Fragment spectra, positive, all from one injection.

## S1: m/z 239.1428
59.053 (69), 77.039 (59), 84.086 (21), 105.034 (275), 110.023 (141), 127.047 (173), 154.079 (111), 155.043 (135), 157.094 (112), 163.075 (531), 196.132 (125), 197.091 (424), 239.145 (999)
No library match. No formula scored well. Small ions: 77.039 C6H5+. Eluted at 318 s.

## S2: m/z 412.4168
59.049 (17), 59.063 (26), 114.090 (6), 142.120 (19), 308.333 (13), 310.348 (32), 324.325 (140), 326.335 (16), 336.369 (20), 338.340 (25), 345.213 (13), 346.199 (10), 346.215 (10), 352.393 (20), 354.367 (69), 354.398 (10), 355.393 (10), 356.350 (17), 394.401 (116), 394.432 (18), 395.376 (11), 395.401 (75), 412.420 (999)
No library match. No formula scored well. Precursor loses C2H4O2 to 352.393. Small ions: 59.049 C3H7O+. Eluted at 387 s.

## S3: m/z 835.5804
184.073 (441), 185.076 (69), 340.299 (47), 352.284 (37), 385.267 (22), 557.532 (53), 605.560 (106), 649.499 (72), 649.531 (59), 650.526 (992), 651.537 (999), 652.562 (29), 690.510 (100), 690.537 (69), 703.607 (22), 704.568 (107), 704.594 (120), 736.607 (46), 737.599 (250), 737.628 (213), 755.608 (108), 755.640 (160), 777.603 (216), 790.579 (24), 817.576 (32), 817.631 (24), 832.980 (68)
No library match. No formula scored well. Precursor loses HPO3 to 755.608, H3PO4 to 737.599. Eluted at 351 s.

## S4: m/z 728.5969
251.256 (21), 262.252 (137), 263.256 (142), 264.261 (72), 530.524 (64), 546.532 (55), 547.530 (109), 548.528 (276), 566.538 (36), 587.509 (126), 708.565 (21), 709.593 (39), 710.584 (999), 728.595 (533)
Best ion formula, uncertain: C42H80NO8+. What was isolated is the M+2 isotope of that ion. Eluted at 377 s.

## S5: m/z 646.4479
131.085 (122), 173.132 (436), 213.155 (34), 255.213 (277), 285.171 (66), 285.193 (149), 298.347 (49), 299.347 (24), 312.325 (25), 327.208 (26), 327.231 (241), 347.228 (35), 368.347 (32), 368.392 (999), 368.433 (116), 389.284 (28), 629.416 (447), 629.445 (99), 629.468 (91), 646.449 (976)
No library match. No formula scored well. Small ions: 173.132 C13H17+, 131.085 C10H11+. Eluted at 342 s.

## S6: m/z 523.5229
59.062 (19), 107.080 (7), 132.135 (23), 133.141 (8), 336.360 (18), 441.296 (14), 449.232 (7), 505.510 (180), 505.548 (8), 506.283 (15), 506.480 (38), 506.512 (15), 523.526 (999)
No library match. Ranked ion formulas (unconfirmed): C33H67N2O2+ 0.64. If right, neutral C33H66N2O2, [M+H]+. Assuming C33H67N2O2+: main product ions: 505.510 C33H65N2O+, 336.360 C23H46N+. Precursor loses H2O to 505.510. Eluted at 311 s.

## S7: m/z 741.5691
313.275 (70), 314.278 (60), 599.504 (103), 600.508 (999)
Best ion formula, uncertain: C42H79NO7P+. What was isolated is the M+1 isotope of that ion. Estimated probability 0.81. Eluted at 383 s.

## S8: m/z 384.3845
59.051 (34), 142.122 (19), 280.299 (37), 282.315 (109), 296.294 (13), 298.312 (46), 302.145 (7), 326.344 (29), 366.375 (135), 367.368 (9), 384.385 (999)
Ion formula C24H50NO2+; adduct and structure open. Estimated probability 0.99. Eluted at 334 s.
Peak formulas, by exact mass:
m/z 142.122 C8H16NO+
m/z 280.299 C19H38N+
m/z 282.315 C19H40N+
m/z 296.294 C19H38NO+
m/z 298.312 C19H40NO+
m/z 384.385 C24H50NO2+ precursor

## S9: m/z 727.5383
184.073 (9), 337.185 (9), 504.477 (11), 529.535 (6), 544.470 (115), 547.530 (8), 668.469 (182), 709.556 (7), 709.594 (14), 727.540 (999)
Best ion formula, uncertain: C38H77N2NaO7P+. Eluted at 313 s.

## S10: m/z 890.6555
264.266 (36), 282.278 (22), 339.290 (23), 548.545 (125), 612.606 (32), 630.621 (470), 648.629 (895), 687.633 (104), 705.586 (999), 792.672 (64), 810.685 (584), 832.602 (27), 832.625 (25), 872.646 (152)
Best ion formula, uncertain: C48H93NO11P+. Estimated probability 0.53. Eluted at 392 s.
Peak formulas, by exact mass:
m/z 630.621 C42H80NO2+
m/z 648.629 C42H82NO3+
m/z 792.672 C48H90NO7+
m/z 810.685 C48H92NO8+

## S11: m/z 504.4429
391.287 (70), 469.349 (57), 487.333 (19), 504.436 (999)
Best ion formula, uncertain: C30H59NNaO3+. This ion alone may not settle the call. Eluted at 332 s.

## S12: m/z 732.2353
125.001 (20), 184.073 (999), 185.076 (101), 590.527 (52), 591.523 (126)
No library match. No formula scored well. Eluted at 397 s.

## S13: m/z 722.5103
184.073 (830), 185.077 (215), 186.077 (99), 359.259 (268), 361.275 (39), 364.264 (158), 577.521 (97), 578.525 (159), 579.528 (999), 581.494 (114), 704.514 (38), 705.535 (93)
Best ion formula, uncertain: C41H73NO7P+. Class: Glycerophospholipids. Estimated probability 0.78. Eluted at 377 s.
Peak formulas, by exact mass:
m/z 184.073 C5H15NO4P+
m/z 359.259 C23H35O3+
m/z 364.264 C25H34NO+
m/z 577.521 C37H69O4+
m/z 581.494 C39H65O3+

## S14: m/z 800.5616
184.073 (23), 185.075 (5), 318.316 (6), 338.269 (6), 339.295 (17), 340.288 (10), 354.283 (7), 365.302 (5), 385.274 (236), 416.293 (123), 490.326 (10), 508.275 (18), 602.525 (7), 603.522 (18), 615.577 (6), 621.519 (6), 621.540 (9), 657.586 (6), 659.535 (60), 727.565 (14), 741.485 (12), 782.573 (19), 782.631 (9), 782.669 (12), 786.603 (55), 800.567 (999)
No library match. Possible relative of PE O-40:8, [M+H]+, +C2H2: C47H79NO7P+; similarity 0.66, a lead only. No formula scored well. Eluted at 408 s.

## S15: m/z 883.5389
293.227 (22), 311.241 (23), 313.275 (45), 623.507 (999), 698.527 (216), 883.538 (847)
Ion C47H80O13P+, likely [M+H]+ of C47H79O13P; structure open. Estimated probability 0.81. Eluted at 310 s.
Peak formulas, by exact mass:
m/z 313.275 C19H37O3+
m/z 623.507 C34H71O9+
m/z 698.527 C40H75O7P+•
m/z 883.538 C47H80O13P+ precursor

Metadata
Source: Mus musculus
Time: 16 weeks of age
Material: dorsal root ganglia
Treatment: high-fat diet plus streptozotocin
Strain: C57BL/6
Project: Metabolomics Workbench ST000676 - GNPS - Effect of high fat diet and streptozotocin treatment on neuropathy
